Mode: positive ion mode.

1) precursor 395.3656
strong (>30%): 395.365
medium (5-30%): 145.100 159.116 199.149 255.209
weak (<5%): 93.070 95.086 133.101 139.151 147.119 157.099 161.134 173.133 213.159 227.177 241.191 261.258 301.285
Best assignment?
Ion formula probably C29H47+. This scan alone may not settle the call. Estimated probability 0.82. RT = 418 s.
Peak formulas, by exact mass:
  93.070 C7H9+
  95.086 C7H11+
  133.101 C10H13+
  145.100 C11H13+
  159.116 C12H15+
  173.133 C13H17+
  199.149 C15H19+
  227.177 C17H23+
  255.209 C19H27+
  261.258 C19H33+
  395.365 C29H47+ (precursor)

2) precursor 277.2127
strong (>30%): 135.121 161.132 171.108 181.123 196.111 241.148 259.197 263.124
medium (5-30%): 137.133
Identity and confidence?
Ion formula C18H29O2+; adduct and structure open. This scan alone may not settle the call. RT = 431 s

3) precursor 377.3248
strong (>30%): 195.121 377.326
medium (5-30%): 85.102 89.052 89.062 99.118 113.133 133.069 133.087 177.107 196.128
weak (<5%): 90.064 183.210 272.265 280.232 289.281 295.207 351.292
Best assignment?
C21H45O5+; most likely C21H44O5 as [M+H]+. No structure assigned. RT = 408 s

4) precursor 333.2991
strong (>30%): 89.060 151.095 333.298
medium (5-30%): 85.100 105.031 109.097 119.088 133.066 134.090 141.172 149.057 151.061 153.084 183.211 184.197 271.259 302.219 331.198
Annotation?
C19H41O4+; most likely C19H40O4 as [M+H]+. No structure assigned. Likely class: Organooxygen compounds. Estimated probability 0.84. RT = 410 s.
Chance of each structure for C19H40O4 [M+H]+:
  2-[2-(2-tridecoxyethoxy)ethoxy]ethanol, CCCCCCCCCCCCCOCCOCCOCCO (0.44)
  2-[2-(2-tridecan-6-yloxyethoxy)ethoxy]ethanol, CCCCCCCC(CCCCC)OCCOCCOCCO (0.04)
  2-[2-(2-tridecan-5-yloxyethoxy)ethoxy]ethanol, CCCCCCCCC(CCCC)OCCOCCOCCO (0.04)
  2-[2-[2-(11-methyldodecoxy)ethoxy]ethoxy]ethanol, CC(C)CCCCCCCCCCOCCOCCOCCO (0.03)
  none of these (0.45)
Peak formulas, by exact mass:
  85.100 C6H13+
  151.095 C6H15O4+
  183.211 C13H27+
  333.298 C19H41O4+ (precursor)

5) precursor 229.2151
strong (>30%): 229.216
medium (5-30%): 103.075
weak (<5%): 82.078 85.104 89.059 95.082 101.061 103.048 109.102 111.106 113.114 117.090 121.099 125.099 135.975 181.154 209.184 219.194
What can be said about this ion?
Ion formula C14H29O2+; adduct and structure open. RT = 419 s

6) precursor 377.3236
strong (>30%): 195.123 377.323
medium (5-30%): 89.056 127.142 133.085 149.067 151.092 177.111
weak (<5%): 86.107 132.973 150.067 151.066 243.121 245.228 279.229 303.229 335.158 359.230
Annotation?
C21H45O5+; most likely C21H44O5 as [M+H]+. No structure assigned. This scan alone may not settle the call. Estimated probability 0.86. RT = 409 s.
Chance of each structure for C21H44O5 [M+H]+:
  2-[2-[2-(2-tridecoxyethoxy)ethoxy]ethoxy]ethanol, CCCCCCCCCCCCCOCCOCCOCCOCCO (0.31)
  2-[2-[2-(2-tridecan-6-yloxyethoxy)ethoxy]ethoxy]ethanol, CCCCCCCC(CCCCC)OCCOCCOCCOCCO (0.05)
  2-[2-[2-(2-tridecan-7-yloxyethoxy)ethoxy]ethoxy]ethanol, CCCCCCC(CCCCCC)OCCOCCOCCOCCO (0.04)
  1-[2-[2-[2-(2-hexoxyethoxy)ethoxy]ethoxy]ethoxy]heptane, CCCCCCCOCCOCCOCCOCCOCCCCCC (0.04)
  2-[2-[2-(2-tridecan-5-yloxyethoxy)ethoxy]ethoxy]ethanol, CCCCCCCCC(CCCC)OCCOCCOCCOCCO (0.04)
  none of these (0.52)
Peak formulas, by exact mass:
  195.123 C8H19O5+
  377.323 C21H45O5+ (precursor)

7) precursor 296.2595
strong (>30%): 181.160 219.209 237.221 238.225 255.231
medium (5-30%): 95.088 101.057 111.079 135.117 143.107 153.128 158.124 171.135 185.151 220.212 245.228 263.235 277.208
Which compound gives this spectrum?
Ion formula probably C18H34NO2+. This scan alone may not settle the call. Estimated probability 0.79. RT = 427 s.
Peak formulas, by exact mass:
  111.079 C7H11O+
  135.117 C10H15+
  143.107 C8H15O2+
  153.128 C10H17O+
  181.160 C12H21O+
  219.209 C16H27+ loss of C2H7NO2
  237.221 C16H29O+ loss of C2H5NO
  255.231 C16H31O2+ loss of C2H3N

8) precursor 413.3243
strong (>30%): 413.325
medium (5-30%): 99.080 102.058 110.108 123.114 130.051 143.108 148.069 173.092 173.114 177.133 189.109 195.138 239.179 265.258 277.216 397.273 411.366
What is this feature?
Ion formula probably C24H45O5+. This scan alone may not settle the call. RT = 431 s

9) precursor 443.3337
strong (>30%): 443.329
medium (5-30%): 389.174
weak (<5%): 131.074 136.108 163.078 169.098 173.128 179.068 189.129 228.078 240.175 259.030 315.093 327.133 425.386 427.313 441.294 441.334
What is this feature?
Ion formula probably C23H48NaO6+. This ion alone may not settle the call. RT = 416 s

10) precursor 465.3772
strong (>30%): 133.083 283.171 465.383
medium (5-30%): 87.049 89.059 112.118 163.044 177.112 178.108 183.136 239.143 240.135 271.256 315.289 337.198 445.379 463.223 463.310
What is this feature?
Ion formula probably C25H53O7+. Much of the strong signal is not assigned to this ion. RT = 407 s

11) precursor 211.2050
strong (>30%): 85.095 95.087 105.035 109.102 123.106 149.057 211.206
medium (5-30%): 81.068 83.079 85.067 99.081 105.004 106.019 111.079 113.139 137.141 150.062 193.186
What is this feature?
Ion formula probably C14H27O+. Much of the strong signal is not assigned to this ion. RT = 419 s

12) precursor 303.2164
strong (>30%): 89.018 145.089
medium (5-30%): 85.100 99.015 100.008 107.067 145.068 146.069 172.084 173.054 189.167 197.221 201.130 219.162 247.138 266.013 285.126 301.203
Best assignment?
Ion formula probably C16H31O5+. This scan alone may not settle the call. Much of the strong signal is not assigned to this ion. RT = 416 s

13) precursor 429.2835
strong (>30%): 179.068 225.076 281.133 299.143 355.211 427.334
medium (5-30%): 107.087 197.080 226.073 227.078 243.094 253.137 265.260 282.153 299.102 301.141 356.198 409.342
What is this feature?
Ion formula C23H41O7+; adduct and structure open. This scan alone may not settle the call. Much of the strong signal is not assigned to this ion. RT = 427 s

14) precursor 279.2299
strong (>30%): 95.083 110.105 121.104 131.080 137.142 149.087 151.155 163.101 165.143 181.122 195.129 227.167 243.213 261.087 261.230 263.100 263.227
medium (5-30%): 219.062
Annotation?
Ion formula C18H31O2+; adduct and structure open. This scan alone may not settle the call. RT = 417 s

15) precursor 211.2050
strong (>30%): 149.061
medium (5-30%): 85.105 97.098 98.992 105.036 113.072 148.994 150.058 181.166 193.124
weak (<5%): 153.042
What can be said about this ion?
Ion formula C14H27O+; adduct and structure open. This scan alone may not settle the call. Much of the strong signal is not assigned to this ion. RT = 421 s

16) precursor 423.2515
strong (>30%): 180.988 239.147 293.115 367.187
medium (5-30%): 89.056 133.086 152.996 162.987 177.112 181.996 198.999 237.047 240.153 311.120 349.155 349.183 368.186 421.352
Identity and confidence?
[M+H]+ of C20H39O7P; best candidate, uncertain: dibutyl 2-dibutoxyphosphorylbutanedioate, CCCCOC(=O)CC(C(=O)OCCCC)P(=O)(OCCCC)OCCCC. Estimated probability 0.61. RT = 410 s.
Chance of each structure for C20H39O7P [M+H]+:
  dibutyl 2-dibutoxyphosphorylbutanedioate, CCCCOC(=O)CC(C(=O)OCCCC)P(=O)(OCCCC)OCCCC (0.61)
  (1,4-dioctoxy-1,4-dioxobutan-2-yl)phosphonic acid, CCCCCCCCOC(=O)CC(C(=O)OCCCCCCCC)P(=O)(O)O (0.09)
  2-dioctoxyphosphorylbutanedioic acid, CCCCCCCCOP(=O)(OCCCCCCCC)C(CC(=O)O)C(=O)O (0.04)
  none of these (0.26)
Peak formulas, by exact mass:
  133.086 C6H13O3+
  152.996 C3H6O5P+
  177.112 C8H17O4+
  180.988 C4H6O6P+
  198.999 C4H8O7P+
  293.115 C12H22O6P+
  367.187 C16H32O7P+ loss of C4H8

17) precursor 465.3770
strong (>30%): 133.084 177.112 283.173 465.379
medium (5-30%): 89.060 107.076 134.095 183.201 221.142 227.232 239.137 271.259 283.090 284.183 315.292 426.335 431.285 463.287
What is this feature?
C25H53O7+; most likely C25H52O7 as [M+H]+. No structure assigned. Estimated probability 0.80. RT = 411 s.
Chance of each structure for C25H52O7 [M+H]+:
  CCCCCCCCCCCCCOCCOCCOCCOCCOCCOCCO (0.33)
  CCCCCCCCC(CCCC)OCCOCCOCCOCCOCCOCCO (0.07)
  CCCCCCC(CCCCC)COCCOCCOCCOCCOCCOCCO (0.06)
  CC(C)CCCCCCCCCCOCCOCCOCCOCCOCCOCCO (0.06)
  CCCCCCCC(CCCCC)OCCOCCOCCOCCOCCOCCO (0.05)
  none of these (0.43)
Peak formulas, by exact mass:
  283.173 C12H27O7+
  315.292 C19H39O3+
  465.379 C25H53O7+ (precursor)

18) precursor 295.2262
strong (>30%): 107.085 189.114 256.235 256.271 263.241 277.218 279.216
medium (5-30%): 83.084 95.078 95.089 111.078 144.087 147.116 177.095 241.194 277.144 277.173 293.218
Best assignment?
Ion formula probably C18H31O3+. Much of the strong signal is not assigned to this ion. RT = 424 s

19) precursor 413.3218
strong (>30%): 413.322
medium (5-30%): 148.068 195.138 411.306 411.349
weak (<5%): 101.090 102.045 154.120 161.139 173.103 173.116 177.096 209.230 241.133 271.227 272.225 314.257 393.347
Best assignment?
Ion formula probably C24H45O5+. This scan alone may not settle the call. RT = 430 s

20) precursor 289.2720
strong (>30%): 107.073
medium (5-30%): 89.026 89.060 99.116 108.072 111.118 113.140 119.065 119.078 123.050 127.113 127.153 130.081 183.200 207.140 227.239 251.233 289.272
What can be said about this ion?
Ion formula C17H37O3+; adduct and structure open. This scan alone may not settle the call. Much of the strong signal is not assigned to this ion. RT = 415 s

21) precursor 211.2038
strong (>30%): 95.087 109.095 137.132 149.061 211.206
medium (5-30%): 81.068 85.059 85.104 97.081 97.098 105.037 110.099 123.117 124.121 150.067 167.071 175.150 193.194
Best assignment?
Ion formula C14H27O+; adduct and structure open. This scan alone may not settle the call. Much of the strong signal is not assigned to this ion. RT = 417 s

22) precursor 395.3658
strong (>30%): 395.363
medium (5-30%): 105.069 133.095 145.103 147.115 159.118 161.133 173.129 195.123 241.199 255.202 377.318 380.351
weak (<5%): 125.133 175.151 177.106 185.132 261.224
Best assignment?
Ion formula probably C29H47+. This scan alone may not settle the call. RT = 419 s

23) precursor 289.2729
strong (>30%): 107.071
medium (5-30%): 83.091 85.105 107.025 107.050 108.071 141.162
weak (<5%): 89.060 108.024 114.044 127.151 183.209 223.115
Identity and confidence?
C17H37O3+; most likely C17H36O3 as [M+H]+. No structure assigned. This scan alone may not settle the call. Estimated probability 0.89. RT = 408 s.
Chance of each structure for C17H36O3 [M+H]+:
  2-(2-tridecoxyethoxy)ethanol, CCCCCCCCCCCCCOCCOCCO (0.10)
  none of these (0.90)
Peak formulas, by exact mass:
  107.071 C4H11O3+

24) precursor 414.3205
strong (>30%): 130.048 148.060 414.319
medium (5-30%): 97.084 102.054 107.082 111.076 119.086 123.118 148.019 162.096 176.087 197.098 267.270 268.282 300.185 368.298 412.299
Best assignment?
[M+H]+ of C23H43NO5; probably Glu-C18:0, CCCCCCCCCCCCCCCCCC(=O)NC(CCC(=O)O)C(=O)O or a near isomer. Likely class: Carboxylic acids and derivatives. Estimated probability 0.75. RT = 424 s.
Chance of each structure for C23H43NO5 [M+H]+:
  Glu-C18:0, CCCCCCCCCCCCCCCCCC(=O)NC(CCC(=O)O)C(=O)O (0.43)
  4-amino-5-octadecanoyloxy-5-oxopentanoic acid, CCCCCCCCCCCCCCCCCC(=O)OC(=O)C(N)CCC(=O)O (0.06)
  none of these (0.51)
Peak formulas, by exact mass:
  102.054 C4H8NO2+
  119.086 C9H11+
  123.118 C9H15+
  130.048 C5H8NO3+
  148.060 C5H10NO4+
  197.098 C14H13O+
  267.270 C18H35O+
  414.319 C23H44NO5+ (precursor)

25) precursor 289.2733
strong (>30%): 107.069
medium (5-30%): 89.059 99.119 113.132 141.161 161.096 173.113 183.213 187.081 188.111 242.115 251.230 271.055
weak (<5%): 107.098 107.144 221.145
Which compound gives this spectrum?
C17H37O3+; most likely C17H36O3 as [M+H]+. No structure assigned. This scan alone may not settle the call. Estimated probability 0.92. RT = 412 s.
Chance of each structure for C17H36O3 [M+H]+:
  2-(2-tridecoxyethoxy)ethanol, CCCCCCCCCCCCCOCCOCCO (0.15)
  none of these (0.85)
Peak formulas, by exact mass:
  107.069 C4H11O3+
  113.132 C8H17+

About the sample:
Sample origin: Homo sapiens
MS platform: maXis
Extract: 80% methanol
Method: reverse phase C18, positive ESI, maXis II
Clinical group: deceased
Treatment: decomposition of donor body outdoors
Material: skin swab
Project: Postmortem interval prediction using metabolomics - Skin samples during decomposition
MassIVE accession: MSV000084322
